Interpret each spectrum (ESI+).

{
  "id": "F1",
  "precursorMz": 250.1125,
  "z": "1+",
  "peakList": [[69.0702,17,"C5H9+"],[81.0698,7,"C6H9+"],[93.0699,7,"C7H9+"],[104.1403,5],[107.0861,10,"C8H11+"],[182.0498,100,"C6H8N5S+ loss of C5H8"],[193.0840,7],[194.0501,14,"C7H8N5S+ loss of C4H8"],[250.1124,56,"C11H16N5S+ precursor"]]
}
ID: [M+H]+ of C11H15N5S; best candidate, uncertain: N-(3-methylbut-2-enyl)-2-methylsulfanyl-7H-purin-6-amine, CSc1nc(NCC=C(C)C)c2[nH]cnc2n1. (p = 0.59). Observed at 4.2 min.
Possible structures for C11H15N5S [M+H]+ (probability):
- N-(3-methylbut-2-enyl)-2-methylsulfanyl-7H-purin-6-amine, CSc1nc(NCC=C(C)C)c2[nH]cnc2n1 0.59
- other 0.41

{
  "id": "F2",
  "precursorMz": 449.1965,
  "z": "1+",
  "peakList": [[81.0700,7,"C6H9+"],[107.0494,16,"C7H7O+"],[121.0652,7,"C8H9O+"],[133.0649,100,"C9H9O+"],[136.0623,12],[145.0650,22,"C10H9O+"],[171.0804,15,"C12H11O+"],[239.1068,7,"C16H15O2+"],[315.2529,6],[337.1422,8],[413.1755,10,"C27H25O4+ loss of 2 H2O"]]
}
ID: C27H29O6+; most likely C27H28O6 as [M+H]+. No structure assigned. (p = 0.88). Observed at 4.1 min.

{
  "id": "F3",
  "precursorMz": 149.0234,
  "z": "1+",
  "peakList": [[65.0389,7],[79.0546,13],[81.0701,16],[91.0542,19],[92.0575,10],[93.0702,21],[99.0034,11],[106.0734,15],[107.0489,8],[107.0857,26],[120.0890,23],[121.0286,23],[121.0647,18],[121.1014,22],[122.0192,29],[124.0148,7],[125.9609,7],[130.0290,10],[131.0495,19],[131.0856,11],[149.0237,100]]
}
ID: Ion formula C8H5O3+; adduct and structure open. Observed at 4.0 min.

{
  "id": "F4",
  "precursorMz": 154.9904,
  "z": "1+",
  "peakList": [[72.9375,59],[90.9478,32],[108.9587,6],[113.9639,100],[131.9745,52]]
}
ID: Likely inorganic or metal-containing ion. (p = 0.80). Observed at 4.3 min.

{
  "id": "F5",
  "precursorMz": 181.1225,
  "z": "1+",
  "peakList": [[56.9653,3],[79.0550,2,"C6H7+"],[81.0700,3,"C6H9+"],[93.0701,5,"C7H9+ loss of C4H8O2"],[95.0857,4,"C7H11+ loss of C4H6O2"],[107.0856,9,"C8H11+ loss of C3H6O2"],[116.9719,2],[119.0587,2],[121.1012,9,"C9H13+ loss of C2H4O2"],[123.0418,3],[123.0811,3,"C8H11O+ loss of C3H6O"],[125.0603,3,"C7H9O2+ loss of C4H8"],[135.1170,24,"C10H15+ loss of CH2O2"],[136.1206,2],[137.0601,3,"C8H9O2+ loss of C3H8"],[139.0756,5,"C8H11O2+ loss of C3H6"],[140.0683,5],[145.1012,5,"C11H13+ loss of 2 H2O"],[153.1274,2,"C10H17O+ loss of CO"],[159.8014,1],[163.1120,19,"C11H15O+ loss of H2O"],[176.9811,2],[181.1225,100,"C11H17O2+ precursor"]]
}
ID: Likely Dihydroactinidiolide, CC1(C)CCCC2(C)OC(=O)C=C12 (C11H16O2, [M+H]+). Class: Benzofurans. (p = 0.81). Observed at 4.4 min.
Possible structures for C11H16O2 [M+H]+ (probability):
- Dihydroactinidiolide, CC1(C)CCCC2(C)OC(=O)C=C12 0.81
- other 0.19

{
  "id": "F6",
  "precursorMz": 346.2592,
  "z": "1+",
  "peakList": [[60.0449,100,"C2H6NO+"],[108.0330,6],[122.8521,6],[146.0735,5],[148.9608,6],[160.1329,13,"C8H18NO2+"],[232.1534,7],[271.1460,7],[302.2859,6],[346.2593,18,"C18H36NO5+ precursor"]]
}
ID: Best ion formula, uncertain: C18H36NO5+. A better scan would help confirm this. (p = 0.75). Observed at 3.8 min.

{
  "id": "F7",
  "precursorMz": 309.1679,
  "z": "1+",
  "peakList": [[67.0547,10,"C5H7+"],[79.0544,7,"C6H7+"],[81.0701,23,"C6H9+"],[93.0699,12,"C7H9+"],[95.0855,13,"C7H11+"],[109.0650,8,"C7H9O+"],[119.0853,10,"C9H11+"],[121.1017,9,"C9H13+"],[123.0804,9,"C8H11O+"],[133.1014,8,"C10H13+"],[135.0809,9,"C9H11O+"],[145.1016,8,"C11H13+"],[165.0907,9,"C10H13O2+"],[273.1858,12],[291.1955,26],[309.1674,100,"C15H26NaO5+ precursor"]]
}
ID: Best ion formula, uncertain: C15H26NaO5+. A better scan would help confirm this. (p = 0.73). Observed at 4.2 min.

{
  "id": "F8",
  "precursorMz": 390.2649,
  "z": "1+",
  "peakList": [[55.0546,3,"C4H7+"],[101.0597,4,"C5H9O2+"],[147.1939,2],[149.0239,4,"C8H5O3+"],[213.8265,2],[272.2016,21,"C18H26NO+"],[273.2047,3],[290.2121,13,"C18H28NO2+"],[390.2649,100,"C23H36NO4+ precursor"]]
}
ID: Ion formula C23H36NO4+; adduct and structure open. A better scan would help confirm this. (p = 0.95). Observed at 4.2 min.

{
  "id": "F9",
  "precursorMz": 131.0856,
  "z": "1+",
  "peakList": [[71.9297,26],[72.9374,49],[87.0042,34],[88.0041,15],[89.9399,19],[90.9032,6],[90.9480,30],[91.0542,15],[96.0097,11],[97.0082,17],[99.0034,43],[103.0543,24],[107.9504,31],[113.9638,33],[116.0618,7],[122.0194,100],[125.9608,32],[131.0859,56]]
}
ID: Best ion formula, uncertain: C10H11+. Much of the strong signal is not assigned to this ion. Observed at 3.8 min.

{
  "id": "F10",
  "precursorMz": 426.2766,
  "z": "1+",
  "peakList": [[83.0859,8,"C6H11+"],[122.0966,17,"C8H12N+"],[126.0918,8,"C7H12NO+"],[150.0919,3],[180.1024,3],[272.1531,7],[300.1836,10,"C18H24N2O2+•"],[301.1578,5],[301.1917,94,"C18H25N2O2+"],[302.1943,10],[314.2500,3],[426.2764,100,"C25H36N3O3+ precursor"]]
}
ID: Best ion formula, uncertain: C25H36N3O3+. (p = 0.69). Observed at 4.1 min.

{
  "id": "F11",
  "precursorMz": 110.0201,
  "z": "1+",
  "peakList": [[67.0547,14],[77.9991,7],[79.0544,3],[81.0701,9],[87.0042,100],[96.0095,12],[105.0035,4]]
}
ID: Formula: undetermined. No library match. Observed at 4.2 min.

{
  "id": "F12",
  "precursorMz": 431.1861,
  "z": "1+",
  "peakList": [[105.0702,4],[107.0494,12,"C7H7O+"],[118.0864,100],[119.0896,7],[133.0650,90,"C9H9O+"],[134.0683,5],[145.0649,11,"C10H9O+"],[171.0804,7,"C12H11O+"],[239.1068,16,"C16H15O2+"],[265.1214,5],[275.1067,7,"C19H15O2+"],[281.1177,6,"C18H17O3+"],[293.1187,3],[319.1338,8,"C21H19O3+"],[337.1429,4,"C21H21O4+ loss of C6H6O"],[413.1785,10],[431.1872,6,"C27H27O5+ precursor"]]
}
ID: Ion formula C27H27O5+; adduct and structure open. A better scan would help confirm this. (p = 0.91). Observed at 4.1 min.

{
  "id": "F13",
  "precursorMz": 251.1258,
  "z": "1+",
  "peakList": [[56.9775,1],[67.0549,2,"C5H7+"],[69.0338,5,"C4H5O+"],[81.0702,3,"C6H9+"],[83.0496,3,"C5H7O+"],[93.0702,2,"C7H9+"],[95.0856,4,"C7H11+"],[107.0858,2,"C8H11+"],[109.0655,2,"C7H9O+"],[111.0803,2,"C7H11O+"],[123.0813,2,"C8H11O+"],[159.1163,2,"C12H15+ loss of H5NaO4"],[168.0456,2],[177.1279,5,"C12H17O+ loss of H3NaO3"],[187.1485,3],[193.0832,6,"C9H14NaO3+ loss of C3H6O"],[205.1591,4],[233.1531,11],[251.1257,100,"C12H20NaO4+ precursor"]]
}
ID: Best ion formula, uncertain: C12H20NaO4+. A better scan would help confirm this. (p = 0.81). Observed at 4.0 min.

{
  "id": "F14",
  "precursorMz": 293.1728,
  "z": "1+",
  "peakList": [[55.0546,3,"C4H7+"],[67.0546,4,"C5H7+"],[69.0704,3,"C5H9+"],[79.0544,5,"C6H7+"],[81.0701,10,"C6H9+"],[91.0542,3,"C7H7+"],[93.0702,4,"C7H9+"],[95.0492,4,"C6H7O+"],[95.0856,9,"C7H11+"],[99.0810,3,"C6H11O+"],[105.0701,5,"C8H9+"],[107.0856,5,"C8H11+"],[109.0648,6,"C7H9O+"],[109.1015,4,"C8H13+"],[117.0696,2,"C9H9+"],[119.0859,6,"C9H11+"],[121.0652,3,"C8H9O+"],[121.1012,3,"C9H13+"],[123.0803,6,"C8H11O+"],[131.0853,6,"C10H11+"],[133.1010,4,"C10H13+"],[135.0806,2,"C9H11O+"],[137.0955,3,"C9H13O+"],[145.1016,2,"C11H13+"],[147.1173,4,"C11H15+"],[149.0961,2,"C10H13O+"],[151.1118,8,"C10H15O+"],[163.1120,4,"C11H15O+"],[168.1022,3],[173.1320,2,"C13H17+"],[177.1279,3,"C12H17O+"],[229.1951,2],[274.1886,3],[275.1615,4,"C15H24NaO3+ loss of H2O"],[275.2014,14],[293.1725,100,"C15H26NaO4+ precursor"]]
}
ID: C15H26NaO4+; most likely C15H26O4 as [M+Na]+. No structure assigned. A better scan would help confirm this. (p = 0.70). Observed at 3.9 min.

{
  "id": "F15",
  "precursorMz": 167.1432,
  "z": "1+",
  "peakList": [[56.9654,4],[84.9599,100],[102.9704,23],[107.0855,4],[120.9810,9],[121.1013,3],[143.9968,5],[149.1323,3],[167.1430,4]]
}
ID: Ion formula C11H19O+; adduct and structure open. A better scan would help confirm this. Much of the strong signal is not assigned to this ion. Observed at 4.3 min.

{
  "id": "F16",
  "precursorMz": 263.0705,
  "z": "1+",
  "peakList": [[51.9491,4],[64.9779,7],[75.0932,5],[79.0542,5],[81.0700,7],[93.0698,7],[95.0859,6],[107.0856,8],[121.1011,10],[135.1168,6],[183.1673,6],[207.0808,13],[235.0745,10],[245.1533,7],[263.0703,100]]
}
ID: Best ion formula, uncertain: C17H11O3+. Observed at 3.7 min.

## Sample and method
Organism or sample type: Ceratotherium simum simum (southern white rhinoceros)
Acquired on: Q Exactive
Setting: zoo
Method: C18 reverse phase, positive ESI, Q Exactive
Extract: methanol-water (1:1)
Health: healthy
Material: feces
Latitude and longitude as deposited: 32.88 N, 117.23 W
Sex: female
Title: SD Zoo - Rhino fecal samples 2019
